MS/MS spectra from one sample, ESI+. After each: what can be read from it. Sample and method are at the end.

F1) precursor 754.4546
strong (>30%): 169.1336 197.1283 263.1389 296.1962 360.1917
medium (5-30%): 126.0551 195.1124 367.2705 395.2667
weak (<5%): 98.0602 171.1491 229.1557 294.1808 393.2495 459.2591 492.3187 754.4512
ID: Low-mass fragments fit 169.1336 C9H17N2O+, 126.0551 C6H8NO2+. Observed at 183 s.

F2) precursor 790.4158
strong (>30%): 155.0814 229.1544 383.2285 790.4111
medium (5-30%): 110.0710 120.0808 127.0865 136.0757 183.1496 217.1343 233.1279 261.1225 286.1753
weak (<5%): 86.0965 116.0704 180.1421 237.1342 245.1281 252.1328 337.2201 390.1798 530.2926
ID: Likely CCC(C)C(NC(=O)C1CCCN1C(=O)CNC(=O)C1CCCN1C(=O)C(Cc1ccccc1)NC(=O)C1CCCN1C(=O)C(N)Cc1ccc(O)cc1)C(=O)O or a close isomer (C41H55N7O9, [M+H]+). Estimated probability 0.76. Observed at 184 s.
Ranked candidates for C41H55N7O9 [M+H]+: CCC(C)C(NC(=O)C1CCCN1C(=O)CNC(=O)C1CCCN1C(=O)C(Cc1ccccc1)NC(=O)C1CCCN1C(=O)C(N)Cc1ccc(O)cc1)C(=O)O (76%); other (24%)
Fragment ions: m/z 790.4111 precursor; m/z 286.1753 C13H24N3O4+; m/z 261.1225 C14H17N2O3+; m/z 233.1279 C13H17N2O2+; m/z 229.1544 C11H21N2O3+; m/z 217.1343 C13H17N2O+; m/z 183.1496 C10H19N2O+; m/z 155.0814 C7H11N2O2+; m/z 136.0757 C8H10NO+; m/z 127.0865 C6H11N2O+; m/z 120.0808 C8H10N+; m/z 110.0710 C5H8N3+; m/z 86.0965 C5H12N+

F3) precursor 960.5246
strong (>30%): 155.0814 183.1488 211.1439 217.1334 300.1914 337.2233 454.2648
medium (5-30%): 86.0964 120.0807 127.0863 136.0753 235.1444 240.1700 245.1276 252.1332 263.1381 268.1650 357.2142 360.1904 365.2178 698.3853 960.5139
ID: Likely formula C49H69N9O11 ([M+H]+, ion C49H70N9O11+). Estimated probability 0.83. Observed at 184 s.
Fragment ions: m/z 960.5139 precursor; m/z 360.1904 C19H26N3O4+; m/z 300.1914 C14H26N3O4+; m/z 268.1650 C13H22N3O3+; m/z 263.1381 C14H19N2O3+; m/z 252.1332 C12H18N3O3+; m/z 245.1276 C14H17N2O2+; m/z 240.1700 C12H22N3O2+; m/z 235.1444 C13H19N2O2+; m/z 217.1334 C13H17N2O+; m/z 211.1439 C11H19N2O2+; m/z 183.1488 C10H19N2O+; m/z 155.0814 C7H11N2O2+; m/z 136.0753 C8H10NO+; m/z 127.0863 C6H11N2O+; m/z 120.0807 C8H10N+; m/z 86.0964 C5H12N+

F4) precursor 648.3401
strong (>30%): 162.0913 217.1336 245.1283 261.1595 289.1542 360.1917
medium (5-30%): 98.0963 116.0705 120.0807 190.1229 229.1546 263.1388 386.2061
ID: Likely formula C35H45N5O7 ([M+H]+, ion C35H46N5O7+). Estimated probability 0.81. Observed at 187 s.
Fragment ions: m/z 386.2061 C21H28N3O4+; m/z 360.1917 C19H26N3O4+; m/z 289.1542 C16H21N2O3+; m/z 263.1388 C14H19N2O3+; m/z 261.1595 C15H21N2O2+; m/z 245.1283 C14H17N2O2+; m/z 229.1546 C11H21N2O3+; m/z 217.1336 C13H17N2O+; m/z 190.1229 C12H16NO+; m/z 162.0913 C10H12NO+; m/z 120.0807 C8H10N+; m/z 116.0705 C5H10NO2+; m/z 98.0963 C6H12N+

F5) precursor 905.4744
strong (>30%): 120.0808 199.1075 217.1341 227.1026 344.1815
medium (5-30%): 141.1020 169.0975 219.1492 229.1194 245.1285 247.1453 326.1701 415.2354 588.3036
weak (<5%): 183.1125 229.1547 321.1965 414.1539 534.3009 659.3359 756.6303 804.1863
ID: Tentatively CC(NC(=O)C(NC(=O)C(N)Cc1ccccc1)C(C)C)C(=O)N1CCCC1C(=O)NC(Cc1ccccc1)C(=O)N1CCCC1C(=O)NC(CCC(=O)O)C(=O)NC(C(=O)O)C(C)C or a related isomer (C46H64N8O11, [M+H]+). Likely class: Carboxylic acids and derivatives. Estimated probability 0.68. Observed at 189 s.
Ranked candidates for C46H64N8O11 [M+H]+: CC(NC(=O)C(NC(=O)C(N)Cc1ccccc1)C(C)C)C(=O)N1CCCC1C(=O)NC(Cc1ccccc1)C(=O)N1CCCC1C(=O)NC(CCC(=O)O)C(=O)NC(C(=O)O)C(C)C (68%); other (32%)
Fragment ions: m/z 326.1701 C15H24N3O5+; m/z 321.1965 C21H25N2O+; m/z 245.1285 C14H17N2O2+; m/z 229.1547 C11H21N2O3+; m/z 229.1194 C11H13N6+; m/z 227.1026 C10H15N2O4+; m/z 219.1492 C13H19N2O+; m/z 217.1341 C13H17N2O+; m/z 199.1075 C9H15N2O3+; m/z 169.0975 C8H13N2O2+; m/z 141.1020 C7H13N2O+; m/z 120.0808 C8H10N+

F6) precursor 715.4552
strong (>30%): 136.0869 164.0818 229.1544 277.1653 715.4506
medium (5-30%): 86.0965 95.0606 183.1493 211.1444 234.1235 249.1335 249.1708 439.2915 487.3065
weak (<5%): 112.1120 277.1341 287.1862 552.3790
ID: Low-mass fragments fit 136.0869 C7H10N3+, 95.0606 C5H7N2+, 86.0965 C5H12N+. Observed at 190 s.

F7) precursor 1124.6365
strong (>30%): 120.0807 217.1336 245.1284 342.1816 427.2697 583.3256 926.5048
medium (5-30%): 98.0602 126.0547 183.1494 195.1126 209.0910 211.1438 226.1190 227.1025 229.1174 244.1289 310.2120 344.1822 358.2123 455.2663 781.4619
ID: Low-mass fragments fit 126.0547 C6H8NO2+, 120.0807 C8H10N+, 98.0602 C5H8NO+. Often a marker: 120.0807 (phenylalanine immonium); isomers are possible. Observed at 190 s.

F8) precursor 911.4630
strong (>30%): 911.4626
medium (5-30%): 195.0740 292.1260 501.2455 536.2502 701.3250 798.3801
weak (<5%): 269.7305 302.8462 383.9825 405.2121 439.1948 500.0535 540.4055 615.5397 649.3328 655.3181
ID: Tentatively CCC(C)C(NC(=O)C1CCCN1C(=O)CNC(=O)C1CCCN1C(=O)C(Cc1ccccc1)NC(=O)C1CCCN1C(=O)C(Cc1ccc(O)cc1)NC(=O)C(N)C(C)C)C(=O)O or a related isomer (C46H64N8O10, [M+Na]+). Estimated probability 0.57. Observed at 192 s.
Ranked candidates for C46H64N8O10 [M+Na]+: CCC(C)C(NC(=O)C1CCCN1C(=O)CNC(=O)C1CCCN1C(=O)C(Cc1ccccc1)NC(=O)C1CCCN1C(=O)C(Cc1ccc(O)cc1)NC(=O)C(N)C(C)C)C(=O)O (57%); other (43%)

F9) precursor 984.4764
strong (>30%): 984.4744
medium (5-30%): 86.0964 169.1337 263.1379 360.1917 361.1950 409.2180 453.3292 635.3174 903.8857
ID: Tentative composition C48H67N9NaO12+. This scan alone may not settle the call. Estimated probability 0.72. Observed at 192 s.
Fragment ions: m/z 984.4744 precursor; m/z 263.1379 C14H19N2O3+; m/z 169.1337 C9H17N2O+; m/z 86.0964 C5H12N+

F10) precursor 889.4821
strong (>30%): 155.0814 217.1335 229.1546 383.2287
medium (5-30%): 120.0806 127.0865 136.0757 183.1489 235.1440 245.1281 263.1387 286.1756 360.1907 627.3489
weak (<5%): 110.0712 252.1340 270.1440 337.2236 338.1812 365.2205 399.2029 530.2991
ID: Tentatively CCC(C)C(NC(=O)C1CCCN1C(=O)CNC(=O)C1CCCN1C(=O)C(Cc1ccccc1)NC(=O)C1CCCN1C(=O)C(Cc1ccc(O)cc1)NC(=O)C(N)C(C)C)C(=O)O or a related isomer (C46H64N8O10, [M+H]+). Estimated probability 0.51. Observed at 193 s.
Ranked candidates for C46H64N8O10 [M+H]+: CCC(C)C(NC(=O)C1CCCN1C(=O)CNC(=O)C1CCCN1C(=O)C(Cc1ccccc1)NC(=O)C1CCCN1C(=O)C(Cc1ccc(O)cc1)NC(=O)C(N)C(C)C)C(=O)O (37%); CCC(C)C(NC(=O)C1CCCN1C(=O)CNC(=O)C1CCCN1C(=O)C(Cc1ccccc1)NC(=O)C1CCCN1C(=O)C(NC(=O)C(N)Cc1ccc(O)cc1)C(C)C)C(=O)O (in silico) (3%); other (60%)
Fragment ions: m/z 360.1907 C19H26N3O4+; m/z 337.2236 C17H29N4O3+; m/z 286.1756 C13H24N3O4+; m/z 270.1440 C12H20N3O4+; m/z 263.1387 C14H19N2O3+; m/z 252.1340 C12H18N3O3+; m/z 245.1281 C14H17N2O2+; m/z 235.1440 C13H19N2O2+; m/z 229.1546 C11H21N2O3+; m/z 217.1335 C13H17N2O+; m/z 183.1489 C10H19N2O+; m/z 155.0814 C7H11N2O2+; m/z 136.0757 C8H10NO+; m/z 127.0865 C6H11N2O+; m/z 120.0806 C8H10N+; m/z 110.0712 C5H8N3+

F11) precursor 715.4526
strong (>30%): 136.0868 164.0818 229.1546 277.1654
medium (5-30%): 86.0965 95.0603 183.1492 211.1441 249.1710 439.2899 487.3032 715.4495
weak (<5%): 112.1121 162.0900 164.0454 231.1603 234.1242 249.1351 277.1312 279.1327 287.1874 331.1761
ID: Low-mass fragments fit 136.0868 C7H10N3+, 95.0603 C5H7N2+, 86.0965 C5H12N+. Observed at 194 s.

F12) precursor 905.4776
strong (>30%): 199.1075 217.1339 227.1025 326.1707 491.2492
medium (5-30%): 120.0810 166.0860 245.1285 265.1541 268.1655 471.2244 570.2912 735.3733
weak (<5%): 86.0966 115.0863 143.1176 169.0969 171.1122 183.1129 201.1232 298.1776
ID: Tentatively CC(NC(=O)C(N)C(C)C)C(=O)N1CCCC1C(=O)NC(Cc1ccccc1)C(=O)N1CCCC1C(=O)NC(CCC(=O)O)C(=O)NC(C(=O)NC(Cc1ccccc1)C(=O)O)C(C)C or a related isomer (C46H64N8O11, [M+H]+). Estimated probability 0.52. Observed at 194 s.
Ranked candidates for C46H64N8O11 [M+H]+: CC(NC(=O)C(N)C(C)C)C(=O)N1CCCC1C(=O)NC(Cc1ccccc1)C(=O)N1CCCC1C(=O)NC(CCC(=O)O)C(=O)NC(C(=O)NC(Cc1ccccc1)C(=O)O)C(C)C (24%); other (76%)
Fragment ions: m/z 268.1655 C13H22N3O3+; m/z 265.1541 C14H21N2O3+; m/z 245.1285 C14H17N2O2+; m/z 227.1025 C10H15N2O4+; m/z 217.1339 C13H17N2O+; m/z 199.1075 C9H15N2O3+; m/z 169.0969 C8H13N2O2+; m/z 166.0860 C9H12NO2+; m/z 120.0810 C8H10N+

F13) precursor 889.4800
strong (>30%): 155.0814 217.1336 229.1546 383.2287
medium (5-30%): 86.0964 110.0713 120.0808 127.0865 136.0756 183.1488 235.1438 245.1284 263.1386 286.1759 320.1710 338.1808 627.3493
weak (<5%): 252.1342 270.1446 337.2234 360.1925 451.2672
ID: Tentatively CCC(C)C(NC(=O)C1CCCN1C(=O)CNC(=O)C1CCCN1C(=O)C(Cc1ccccc1)NC(=O)C1CCCN1C(=O)C(Cc1ccc(O)cc1)NC(=O)C(N)C(C)C)C(=O)O or a related isomer (C46H64N8O10, [M+H]+). Estimated probability 0.51. Observed at 194 s.
Ranked candidates for C46H64N8O10 [M+H]+: CCC(C)C(NC(=O)C1CCCN1C(=O)CNC(=O)C1CCCN1C(=O)C(Cc1ccccc1)NC(=O)C1CCCN1C(=O)C(Cc1ccc(O)cc1)NC(=O)C(N)C(C)C)C(=O)O (37%); CCC(C)C(NC(=O)C1CCCN1C(=O)CNC(=O)C1CCCN1C(=O)C(Cc1ccccc1)NC(=O)C1CCCN1C(=O)C(NC(=O)C(N)Cc1ccc(O)cc1)C(C)C)C(=O)O (in silico) (3%); other (60%)
Fragment ions: m/z 627.3493 C32H47N6O7+; m/z 337.2234 C17H29N4O3+; m/z 286.1759 C13H24N3O4+; m/z 263.1386 C14H19N2O3+; m/z 245.1284 C14H17N2O2+; m/z 235.1438 C13H19N2O2+; m/z 229.1546 C11H21N2O3+; m/z 217.1336 C13H17N2O+; m/z 183.1488 C10H19N2O+; m/z 155.0814 C7H11N2O2+; m/z 136.0756 C8H10NO+; m/z 127.0865 C6H11N2O+; m/z 120.0808 C8H10N+; m/z 110.0713 C5H8N3+; m/z 86.0964 C5H12N+

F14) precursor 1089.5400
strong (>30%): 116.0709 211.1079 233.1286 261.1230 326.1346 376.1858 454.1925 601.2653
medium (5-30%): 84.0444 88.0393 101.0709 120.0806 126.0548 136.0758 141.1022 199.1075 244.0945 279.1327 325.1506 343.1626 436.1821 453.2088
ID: Low-mass fragments fit 141.1022 C7H13N2O+, 136.0758 C8H10NO+, 126.0548 C6H8NO2+, 120.0806 C8H10N+, 116.0709 C5H10NO2+, 101.0709 C4H9N2O+, 88.0393 C3H6NO2+, 84.0444 C4H6NO+. Often a marker: 136.0758 (tyrosine immonium), 120.0806 (phenylalanine immonium), 84.0444 (glutamate or glutamine fragment); isomers are possible. Observed at 197 s.

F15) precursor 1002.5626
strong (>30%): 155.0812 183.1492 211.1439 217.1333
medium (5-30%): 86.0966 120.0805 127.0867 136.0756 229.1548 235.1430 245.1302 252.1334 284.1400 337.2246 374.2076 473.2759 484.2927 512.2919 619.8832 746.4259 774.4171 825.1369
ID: Tentative composition C52H76N9O11+. This scan alone may not settle the call. Estimated probability 0.62. Observed at 212 s.
Fragment ions: m/z 284.1400 C16H18N3O2+; m/z 252.1334 C12H18N3O3+; m/z 229.1548 C11H21N2O3+; m/z 217.1333 C13H17N2O+; m/z 211.1439 C11H19N2O2+; m/z 183.1492 C10H19N2O+; m/z 155.0812 C7H11N2O2+; m/z 136.0756 C8H10NO+; m/z 127.0867 C6H11N2O+; m/z 120.0805 C8H10N+; m/z 86.0966 C5H12N+

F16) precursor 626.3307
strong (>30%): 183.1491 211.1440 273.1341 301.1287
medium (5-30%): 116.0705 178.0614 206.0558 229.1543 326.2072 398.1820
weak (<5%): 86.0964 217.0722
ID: Likely formula C31H43N7O7 ([M+H]+, ion C31H44N7O7+). Estimated probability 0.82. Observed at 222 s.
Fragment ions: m/z 398.1820 C20H24N5O4+; m/z 229.1543 C11H21N2O3+; m/z 211.1440 C11H19N2O2+; m/z 206.0558 C9H8N3O3+; m/z 183.1491 C10H19N2O+; m/z 178.0614 C8H8N3O2+; m/z 116.0705 C5H10NO2+

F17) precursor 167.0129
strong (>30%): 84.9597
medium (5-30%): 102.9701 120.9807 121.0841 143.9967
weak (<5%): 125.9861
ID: Reads as inorganic or metal-containing ion. Estimated probability 0.80. Observed at 238 s.

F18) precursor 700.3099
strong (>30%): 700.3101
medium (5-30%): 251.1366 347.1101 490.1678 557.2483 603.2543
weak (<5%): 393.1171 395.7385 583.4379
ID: Ranked ion formulas (unconfirmed): C38H47NNaO10+ (score 0.16, explains 83%). Observed at 254 s.

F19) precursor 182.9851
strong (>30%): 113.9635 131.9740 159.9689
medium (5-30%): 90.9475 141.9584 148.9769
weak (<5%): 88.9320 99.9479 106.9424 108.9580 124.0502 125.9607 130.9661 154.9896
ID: Reads as inorganic or metal-containing ion. Estimated probability 0.80. Observed at 278 s.

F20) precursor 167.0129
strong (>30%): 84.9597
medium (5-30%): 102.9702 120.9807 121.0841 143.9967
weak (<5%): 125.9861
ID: Reads as inorganic or metal-containing ion. Estimated probability 0.80. Observed at 280 s.

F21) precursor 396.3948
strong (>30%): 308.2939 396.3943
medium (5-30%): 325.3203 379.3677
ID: Likely formula C24H49N3O ([M+H]+, ion C24H50N3O+). Likely class: Carboximidic acids and derivatives. Estimated probability 1.00. Observed at 283 s.
Fragment ions: m/z 396.3943 precursor; m/z 379.3677 C24H47N2O+ (NH3 lost); m/z 325.3203 C20H41N2O+ (C4H9N lost); m/z 308.2939 C20H38NO+ (C4H12N2 lost)

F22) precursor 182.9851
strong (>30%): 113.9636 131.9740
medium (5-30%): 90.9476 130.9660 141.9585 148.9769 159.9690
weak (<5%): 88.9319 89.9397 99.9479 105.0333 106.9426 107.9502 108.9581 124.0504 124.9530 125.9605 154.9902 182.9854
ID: Reads as inorganic or metal-containing ion. Estimated probability 0.80. Observed at 283 s.

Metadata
Organism: Bacillus cereus
MS platform: Q Exactive
Preparation in this study: Solid LB culture, 48 h; LC-MS/MS on a Q Exactive.
Sample metadata: genotype: cesD mutant; time: 48 h; strain: AH187; medium: LB agar
Dataset: Baccereus
Tags: Bacillus cereus mutants
